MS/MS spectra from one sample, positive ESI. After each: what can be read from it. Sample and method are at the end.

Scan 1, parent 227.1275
productMz=121.1011, y=100.00, annotation=C9H13+ loss of C3H6O4 | productMz=163.1120, y=57.96, annotation=C11H15O+ loss of CH2O2 + H2O | productMz=174.9843, y=51.86 | productMz=145.1020, y=37.60, annotation=C11H13+ loss of CH6O4 | productMz=135.1161, y=31.40, annotation=C10H15+ loss of C2H4O4 | productMz=121.0647, y=22.74, annotation=C8H9O+ loss of C4H10O3
productMz=184.9686, y=22.00 | productMz=149.0957, y=20.42, annotation=C10H13O+ loss of C2H6O3 | productMz=131.0854, y=19.62, annotation=C10H11+ loss of C2H8O4 | productMz=119.0858, y=18.24, annotation=C9H11+ loss of C3H8O4 | productMz=93.0710, y=15.42, annotation=C7H9+ loss of C5H10O4 | productMz=79.0548, y=15.10, annotation=C6H7+ loss of C6H12O4
productMz=223.0259, y=14.84 | productMz=91.0553, y=13.16, annotation=C7H7+ loss of C5H12O4 | productMz=107.0877, y=11.78 | productMz=156.9742, y=10.53 | productMz=105.0714, y=10.09 | productMz=138.9629, y=10.09
productMz=107.0509, y=9.27 | productMz=211.0985, y=8.02 | productMz=149.0599, y=7.27, annotation=C9H9O2+ loss of C3H10O2 | productMz=205.0207, y=6.70
-> Ion C12H19O4+, likely [M+H]+ of C12H18O4; structure open. tR 202 s.
Ranked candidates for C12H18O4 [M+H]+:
  12-hydroxyjasmonic acid, O=C(O)CC1CCC(=O)C1CC=CCCO 16%
  5-[4-(5-oxooxolan-2-yl)butyl]oxolan-2-one, O=C1CCC(CCCCC2CCC(=O)O2)O1 10%
  3-(2-oxo-1-oxaspiro[4.5]decan-4-yl)propanoic acid, O=C(O)CCC1CC(=O)OC12CCCCC2 3%
  none of these 71%

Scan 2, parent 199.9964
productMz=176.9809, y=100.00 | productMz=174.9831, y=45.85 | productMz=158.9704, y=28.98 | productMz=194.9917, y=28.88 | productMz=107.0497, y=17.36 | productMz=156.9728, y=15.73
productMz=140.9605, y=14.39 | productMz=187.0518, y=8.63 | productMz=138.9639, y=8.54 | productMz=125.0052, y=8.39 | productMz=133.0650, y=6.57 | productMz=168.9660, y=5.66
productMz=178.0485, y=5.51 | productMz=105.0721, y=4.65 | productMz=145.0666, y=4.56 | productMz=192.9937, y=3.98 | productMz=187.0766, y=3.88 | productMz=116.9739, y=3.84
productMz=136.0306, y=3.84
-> Likely inorganic or metal-containing ion. tR 230 s.

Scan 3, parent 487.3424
productMz=371.2576, y=100.00, annotation=C24H35O3+ loss of C6H12O2 | productMz=353.2502, y=36.67, annotation=C24H33O2+ loss of C6H14O3 | productMz=372.2617, y=26.42 | productMz=147.1173, y=20.13, annotation=C11H15+ | productMz=145.1022, y=19.49, annotation=C11H13+ | productMz=159.1179, y=16.42, annotation=C12H15+
productMz=428.8508, y=15.38 | productMz=446.8633, y=15.06 | productMz=173.1344, y=14.34 | productMz=175.1498, y=14.25 | productMz=354.2512, y=13.21 | productMz=161.1330, y=11.80, annotation=C12H17+
productMz=199.1475, y=11.17, annotation=C15H19+ | productMz=187.1491, y=10.99, annotation=C14H19+ | productMz=368.8840, y=9.45 | productMz=157.1021, y=9.18, annotation=C12H13+ | productMz=211.1484, y=9.18, annotation=C16H19+ | productMz=219.1378, y=8.64, annotation=C14H19O2+
productMz=119.0859, y=8.18, annotation=C9H11+ | productMz=201.1622, y=7.60, annotation=C15H21+ | productMz=133.1031, y=6.92 | productMz=260.1768, y=6.65
-> Ion C30H47O5+, likely [M+H]+ of C30H46O5; structure open. tR 285 s.

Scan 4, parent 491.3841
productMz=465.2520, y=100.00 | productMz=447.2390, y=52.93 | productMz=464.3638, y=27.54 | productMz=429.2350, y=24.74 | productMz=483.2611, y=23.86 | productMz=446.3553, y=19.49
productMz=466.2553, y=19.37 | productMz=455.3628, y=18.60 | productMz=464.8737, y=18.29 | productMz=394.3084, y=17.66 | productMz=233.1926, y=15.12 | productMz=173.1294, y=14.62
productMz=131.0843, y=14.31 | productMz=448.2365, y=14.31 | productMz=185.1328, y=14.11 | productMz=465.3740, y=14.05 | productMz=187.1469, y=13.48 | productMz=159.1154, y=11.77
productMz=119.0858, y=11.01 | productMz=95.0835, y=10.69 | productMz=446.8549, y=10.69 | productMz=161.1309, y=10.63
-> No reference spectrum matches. Formula: undetermined. Precursor loses 2 H2O to 455.3628. Fragments with one fitting formula: 119.0858 C9H11+. tR 306 s.

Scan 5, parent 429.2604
productMz=429.2617, y=100.00, annotation=precursor | productMz=427.2355, y=12.51 | productMz=161.1350, y=12.39 | productMz=355.2621, y=12.11 | productMz=353.2485, y=9.88, annotation=C24H33O2+ loss of H5NaO3 | productMz=133.1011, y=7.14, annotation=C10H13+
productMz=135.1192, y=6.91 | productMz=335.2378, y=6.91, annotation=C24H31O+ loss of H7NaO4 | productMz=147.1150, y=6.17 | productMz=159.1113, y=6.17 | productMz=356.2625, y=5.94 | productMz=211.1461, y=5.83
productMz=255.0900, y=5.71 | productMz=371.2582, y=5.60 | productMz=373.2709, y=5.26 | productMz=409.2005, y=4.97 | productMz=337.2490, y=4.86, annotation=C22H34NaO+ loss of C2H4O4 | productMz=81.0714, y=4.74
productMz=213.1695, y=4.68 | productMz=171.1187, y=4.57 | productMz=187.1441, y=4.40 | productMz=145.0981, y=4.34
-> Best ion formula, uncertain: C24H38NaO5+. tR 311 s.

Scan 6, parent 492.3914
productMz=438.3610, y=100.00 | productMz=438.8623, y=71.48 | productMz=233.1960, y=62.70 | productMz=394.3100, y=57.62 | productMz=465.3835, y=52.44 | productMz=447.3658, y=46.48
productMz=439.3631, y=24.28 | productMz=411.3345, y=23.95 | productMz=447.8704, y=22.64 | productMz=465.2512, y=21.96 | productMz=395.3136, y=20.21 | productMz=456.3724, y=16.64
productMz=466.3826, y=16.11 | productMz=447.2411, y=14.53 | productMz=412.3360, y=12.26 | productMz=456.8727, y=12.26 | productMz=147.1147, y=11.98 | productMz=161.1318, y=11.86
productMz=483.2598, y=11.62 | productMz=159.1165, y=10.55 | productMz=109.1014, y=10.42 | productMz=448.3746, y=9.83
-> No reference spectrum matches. Formula: undetermined. Precursor loses HCN to 465.3835, 2 H2O to 456.3724, 3 H2O to 438.3610. Fragments with one fitting formula: 109.1014 C8H13+. tR 316 s.

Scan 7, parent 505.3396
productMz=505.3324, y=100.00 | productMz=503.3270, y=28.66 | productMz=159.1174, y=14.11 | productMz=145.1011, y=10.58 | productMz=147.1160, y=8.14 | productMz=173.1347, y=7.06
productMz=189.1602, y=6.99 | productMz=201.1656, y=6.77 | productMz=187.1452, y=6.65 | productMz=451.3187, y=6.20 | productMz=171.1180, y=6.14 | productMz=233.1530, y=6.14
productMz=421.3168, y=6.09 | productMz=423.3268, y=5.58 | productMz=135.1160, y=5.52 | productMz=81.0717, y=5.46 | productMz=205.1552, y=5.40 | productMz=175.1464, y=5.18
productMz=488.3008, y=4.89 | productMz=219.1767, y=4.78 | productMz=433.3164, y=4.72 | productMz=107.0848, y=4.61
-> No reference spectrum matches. Formula: undetermined. Fragments with one fitting formula: 159.1174 C12H15+, 145.1011 C11H13+. tR 317 s.

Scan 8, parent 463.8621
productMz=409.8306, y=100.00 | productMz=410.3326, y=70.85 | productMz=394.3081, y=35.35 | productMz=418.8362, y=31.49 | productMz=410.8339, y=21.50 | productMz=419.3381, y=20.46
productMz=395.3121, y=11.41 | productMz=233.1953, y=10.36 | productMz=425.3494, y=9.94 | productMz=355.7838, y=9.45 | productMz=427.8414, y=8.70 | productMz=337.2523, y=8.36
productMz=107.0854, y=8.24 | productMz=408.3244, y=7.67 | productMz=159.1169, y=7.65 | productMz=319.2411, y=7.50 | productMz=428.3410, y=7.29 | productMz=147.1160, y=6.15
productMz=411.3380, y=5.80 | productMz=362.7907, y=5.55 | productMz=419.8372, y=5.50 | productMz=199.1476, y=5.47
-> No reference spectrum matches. Formula: undetermined. Precursor loses 3 H2O to 409.8306. Fragments with one fitting formula: 159.1169 C12H15+, 107.0854 C8H11+. tR 343 s.

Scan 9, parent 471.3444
productMz=445.2256, y=100.00 | productMz=159.1162, y=32.35, annotation=C12H15+ | productMz=175.1473, y=31.40, annotation=C13H19+ | productMz=201.1617, y=30.59 | productMz=173.1307, y=29.57 | productMz=187.1475, y=28.49, annotation=C14H19+
productMz=119.0851, y=26.39, annotation=C9H11+ | productMz=205.1568, y=24.38, annotation=C14H21O+ | productMz=147.1159, y=23.77, annotation=C11H15+ | productMz=429.2324, y=23.43 | productMz=427.2113, y=23.36 | productMz=149.1327, y=22.69, annotation=C11H17+
productMz=215.1782, y=22.69, annotation=C16H23+ | productMz=161.1320, y=22.49, annotation=C12H17+ | productMz=465.2525, y=20.94 | productMz=203.1797, y=20.86, annotation=C15H23+ | productMz=446.2275, y=20.67 | productMz=189.1625, y=20.06, annotation=C14H21+
productMz=133.1004, y=19.98, annotation=C10H13+ | productMz=135.1162, y=19.92, annotation=C10H15+ | productMz=447.2410, y=19.79 | productMz=177.1634, y=19.10, annotation=C13H21+
-> Composition C30H47O4+; not identified further. tR 357 s.

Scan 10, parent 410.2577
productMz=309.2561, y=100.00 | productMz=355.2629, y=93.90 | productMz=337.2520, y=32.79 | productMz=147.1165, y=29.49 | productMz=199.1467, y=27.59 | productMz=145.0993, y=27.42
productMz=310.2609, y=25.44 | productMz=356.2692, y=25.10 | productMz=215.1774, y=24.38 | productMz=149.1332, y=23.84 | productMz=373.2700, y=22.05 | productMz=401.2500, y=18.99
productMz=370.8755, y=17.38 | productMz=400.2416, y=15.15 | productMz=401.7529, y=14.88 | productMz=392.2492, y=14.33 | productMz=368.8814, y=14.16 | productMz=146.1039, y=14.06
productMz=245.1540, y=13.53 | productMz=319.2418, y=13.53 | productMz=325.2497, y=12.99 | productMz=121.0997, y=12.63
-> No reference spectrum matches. Formula: undetermined. Precursor loses H2O to 392.2492. Fragments with one fitting formula: 149.1332 C11H17+. tR 358 s.

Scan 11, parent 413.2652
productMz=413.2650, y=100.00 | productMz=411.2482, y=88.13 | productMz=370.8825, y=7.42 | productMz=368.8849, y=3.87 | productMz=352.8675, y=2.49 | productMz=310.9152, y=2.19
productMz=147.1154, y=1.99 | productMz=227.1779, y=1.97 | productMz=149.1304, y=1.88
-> Composition C24H38NaO4+; not identified further. This scan alone may not settle the call. tR 360 s.

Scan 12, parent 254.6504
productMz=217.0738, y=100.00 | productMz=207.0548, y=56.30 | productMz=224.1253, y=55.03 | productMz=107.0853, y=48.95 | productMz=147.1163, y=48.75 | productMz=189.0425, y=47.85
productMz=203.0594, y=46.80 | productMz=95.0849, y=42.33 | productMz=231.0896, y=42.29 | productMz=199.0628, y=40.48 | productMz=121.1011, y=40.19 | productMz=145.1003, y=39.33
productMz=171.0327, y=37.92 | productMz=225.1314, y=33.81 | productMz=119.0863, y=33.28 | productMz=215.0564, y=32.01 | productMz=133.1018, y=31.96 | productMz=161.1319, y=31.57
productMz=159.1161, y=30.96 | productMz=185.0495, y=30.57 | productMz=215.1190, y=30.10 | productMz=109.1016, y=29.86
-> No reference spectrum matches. Formula: undetermined. tR 376 s.

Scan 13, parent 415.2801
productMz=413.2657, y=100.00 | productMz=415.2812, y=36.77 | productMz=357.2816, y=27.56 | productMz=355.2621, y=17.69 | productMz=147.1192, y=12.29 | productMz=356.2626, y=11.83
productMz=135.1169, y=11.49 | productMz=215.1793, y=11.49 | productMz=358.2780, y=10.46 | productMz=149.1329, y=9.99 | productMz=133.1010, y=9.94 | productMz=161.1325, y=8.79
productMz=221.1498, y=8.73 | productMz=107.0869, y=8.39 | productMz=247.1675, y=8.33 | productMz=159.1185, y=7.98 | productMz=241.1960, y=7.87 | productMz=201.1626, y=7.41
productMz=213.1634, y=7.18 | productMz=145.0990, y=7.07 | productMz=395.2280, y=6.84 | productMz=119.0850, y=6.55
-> Composition C24H40NaO4+; not identified further. tR 379 s.

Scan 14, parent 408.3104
productMz=355.2615, y=100.00, annotation=C24H35O2+ loss of 2 H2O + NH3 | productMz=357.2759, y=97.71 | productMz=337.2511, y=69.87, annotation=C24H33O+ loss of H9NO3 | productMz=121.1021, y=37.57, annotation=C9H13+ | productMz=213.1650, y=29.74, annotation=C16H21+ loss of C8H21NO4 | productMz=338.2545, y=28.37
productMz=319.2387, y=27.56 | productMz=373.2752, y=27.29, annotation=C24H37O3+ loss of H2O + NH3 | productMz=147.1170, y=26.76, annotation=C11H15+ | productMz=247.1677, y=24.33, annotation=C16H23O2+ loss of C8H19NO2 | productMz=356.2631, y=22.44 | productMz=93.0705, y=20.95, annotation=C7H9+
productMz=159.1123, y=20.81 | productMz=133.1016, y=19.59, annotation=C10H13+ | productMz=161.1318, y=18.65, annotation=C12H17+ | productMz=189.1628, y=17.30, annotation=C14H21+ | productMz=149.1315, y=17.03, annotation=C11H17+ | productMz=279.2054, y=16.21
productMz=221.1518, y=15.81, annotation=C14H21O2+ loss of C10H21NO2 | productMz=105.0691, y=15.27, annotation=C8H9+ | productMz=249.1732, y=15.00 | productMz=95.0858, y=14.73, annotation=C7H11+
-> [M+NH4]+ of C24H38O4; a weak lead is 7alpha-hydroxy-3-oxo-5beta-cholan-24-oate, CC(CCC(=O)O)C1CCC2C3C(O)CC4CC(=O)CCC4(C)C3CCC12C or something close to it. tR 380 s.
Ranked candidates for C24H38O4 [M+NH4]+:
  7alpha-hydroxy-3-oxo-5beta-cholan-24-oate, CC(CCC(=O)O)C1CCC2C3C(O)CC4CC(=O)CCC4(C)C3CCC12C 39%
  12alpha-hydroxy-3-oxo-5beta-cholan-24-oate, CC(CCC(=O)O)C1CCC2C3CCC4CC(=O)CCC4(C)C3CC(O)C12C 24%
  3beta-Hydroxy-11-oxo-5beta-cholan-24-oic Acid, CC(CCC(=O)O)C1CCC2C3CCC4CC(O)CCC4(C)C3C(=O)CC12C 6%
  CC(CCC(=O)O)C1CCC2C3CC(=O)C4CC(O)CCC4(C)C3CCC12C 5%
  none of these 26%

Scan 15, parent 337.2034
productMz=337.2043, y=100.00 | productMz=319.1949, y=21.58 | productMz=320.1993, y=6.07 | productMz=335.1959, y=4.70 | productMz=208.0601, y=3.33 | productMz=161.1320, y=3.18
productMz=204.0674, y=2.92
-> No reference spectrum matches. Ranked ion formulas (unconfirmed): C19H30ClN2O+ (score 0.39, explains 61%); C16H33O5S+ (score 0.08, explains 61%). Precursor loses H2O to 319.1949. tR 417 s.

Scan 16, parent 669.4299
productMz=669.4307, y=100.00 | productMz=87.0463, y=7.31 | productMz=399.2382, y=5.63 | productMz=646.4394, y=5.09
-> Best ion formula, uncertain: C40H61O8+. This scan alone may not settle the call. tR 573 s.

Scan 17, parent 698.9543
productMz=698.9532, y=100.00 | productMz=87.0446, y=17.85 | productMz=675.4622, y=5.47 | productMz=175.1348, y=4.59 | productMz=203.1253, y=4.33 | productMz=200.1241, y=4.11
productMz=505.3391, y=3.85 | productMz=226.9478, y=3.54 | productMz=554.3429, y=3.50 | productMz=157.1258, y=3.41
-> Likely siloxane background ion. This scan alone may not settle the call. tR 580 s.

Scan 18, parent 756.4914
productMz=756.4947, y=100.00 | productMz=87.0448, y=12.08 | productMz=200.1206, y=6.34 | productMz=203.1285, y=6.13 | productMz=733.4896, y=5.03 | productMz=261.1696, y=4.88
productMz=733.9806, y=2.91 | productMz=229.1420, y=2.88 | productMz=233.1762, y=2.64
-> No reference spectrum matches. Ranked ion formulas (unconfirmed): C37H74NO12S+ (score 0.09, explains 78%); C40H70NO12+ (score 0.08, explains 78%). Fragments with one fitting formula: 87.0448 C4H7O2+. tR 600 s.

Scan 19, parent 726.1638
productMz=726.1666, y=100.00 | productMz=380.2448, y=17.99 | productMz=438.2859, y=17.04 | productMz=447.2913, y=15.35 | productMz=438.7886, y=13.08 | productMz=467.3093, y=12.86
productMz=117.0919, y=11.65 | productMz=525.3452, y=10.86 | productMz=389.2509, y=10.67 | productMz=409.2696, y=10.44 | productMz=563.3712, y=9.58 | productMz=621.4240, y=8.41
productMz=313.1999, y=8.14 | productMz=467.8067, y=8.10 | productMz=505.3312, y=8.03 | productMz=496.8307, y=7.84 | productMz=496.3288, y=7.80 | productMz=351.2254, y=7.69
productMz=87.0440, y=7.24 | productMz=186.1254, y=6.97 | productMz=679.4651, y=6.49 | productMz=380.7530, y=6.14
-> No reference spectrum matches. Formula: undetermined. Fragments with one fitting formula: 117.0919 C6H13O2+, 87.0440 C4H7O2+. tR 611 s.

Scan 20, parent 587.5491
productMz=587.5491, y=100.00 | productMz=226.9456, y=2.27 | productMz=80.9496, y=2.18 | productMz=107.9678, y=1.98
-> Composition C36H72N2NaO2+; not identified further. Another ion of the same compound would help confirm this. tR 616 s.

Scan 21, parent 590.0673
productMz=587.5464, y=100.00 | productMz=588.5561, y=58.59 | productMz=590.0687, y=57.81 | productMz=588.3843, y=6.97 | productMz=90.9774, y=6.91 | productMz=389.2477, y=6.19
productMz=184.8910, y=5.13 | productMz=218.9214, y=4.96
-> Likely inorganic or metal-containing ion. This scan alone may not settle the call. tR 632 s.

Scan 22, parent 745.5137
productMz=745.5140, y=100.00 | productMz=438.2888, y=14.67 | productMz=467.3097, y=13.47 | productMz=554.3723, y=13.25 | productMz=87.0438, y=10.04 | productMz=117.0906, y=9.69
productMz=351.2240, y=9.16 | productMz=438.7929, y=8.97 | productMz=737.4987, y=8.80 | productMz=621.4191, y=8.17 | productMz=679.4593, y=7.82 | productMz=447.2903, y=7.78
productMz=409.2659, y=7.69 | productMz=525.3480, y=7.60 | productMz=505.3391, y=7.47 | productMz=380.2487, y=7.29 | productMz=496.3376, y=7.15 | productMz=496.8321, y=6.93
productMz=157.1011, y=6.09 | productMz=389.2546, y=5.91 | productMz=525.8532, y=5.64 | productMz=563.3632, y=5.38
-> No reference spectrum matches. Formula: undetermined. Fragments with one fitting formula: 157.1011 C12H13+, 87.0438 C4H7O2+. tR 639 s.

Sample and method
Sample origin: Mus musculus
Instrument: maXis
Preparation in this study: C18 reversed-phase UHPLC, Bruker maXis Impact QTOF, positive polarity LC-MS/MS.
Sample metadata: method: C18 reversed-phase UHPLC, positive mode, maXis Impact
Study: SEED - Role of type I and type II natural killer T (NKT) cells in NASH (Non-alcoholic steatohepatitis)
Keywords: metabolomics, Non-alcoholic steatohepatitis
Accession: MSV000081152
